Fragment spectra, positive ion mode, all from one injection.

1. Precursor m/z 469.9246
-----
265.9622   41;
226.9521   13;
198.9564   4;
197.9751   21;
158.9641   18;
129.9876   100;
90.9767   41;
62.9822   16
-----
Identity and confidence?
Reads as inorganic or metal-containing ion. (p = 0.80). Observed at 3.6 min.

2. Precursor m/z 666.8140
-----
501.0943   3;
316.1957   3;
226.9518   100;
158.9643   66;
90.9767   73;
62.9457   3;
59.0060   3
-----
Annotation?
Reads as inorganic or metal-containing ion. (p = 0.80). Observed at 3.6 min.

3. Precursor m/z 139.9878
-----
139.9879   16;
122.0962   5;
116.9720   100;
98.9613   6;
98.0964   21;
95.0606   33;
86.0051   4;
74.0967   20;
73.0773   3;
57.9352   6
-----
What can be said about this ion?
Reads as inorganic or metal-containing ion. This scan alone may not settle the call. (p = 0.78). Observed at 3.7 min.

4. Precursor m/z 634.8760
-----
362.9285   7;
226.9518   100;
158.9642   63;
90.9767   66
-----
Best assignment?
Reads as inorganic or metal-containing ion. (p = 0.80). Observed at 3.7 min.

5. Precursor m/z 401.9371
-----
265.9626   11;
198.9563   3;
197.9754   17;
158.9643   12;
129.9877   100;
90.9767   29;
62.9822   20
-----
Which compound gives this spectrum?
Reads as inorganic or metal-containing ion. (p = 0.80). Observed at 3.7 min.

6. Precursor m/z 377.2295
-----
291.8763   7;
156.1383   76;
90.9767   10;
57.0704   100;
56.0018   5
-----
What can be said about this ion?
Ion C20H34NaO5+, likely [M+Na]+ of C20H34O5; structure open. This ion alone may not settle the call. (p = 0.76). Observed at 3.7 min.

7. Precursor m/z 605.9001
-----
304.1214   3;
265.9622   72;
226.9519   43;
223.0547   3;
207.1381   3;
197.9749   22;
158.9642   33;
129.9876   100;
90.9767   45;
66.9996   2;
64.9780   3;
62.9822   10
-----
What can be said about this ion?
Reads as inorganic or metal-containing ion. (p = 0.80). Observed at 3.7 min.

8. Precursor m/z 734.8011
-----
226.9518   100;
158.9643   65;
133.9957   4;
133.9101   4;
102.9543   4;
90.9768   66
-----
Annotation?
Probably not a sample metabolite as such: salt cluster ion, C8H4O10Cl2F12Na6K+. (p = 0.60). Observed at 3.7 min.
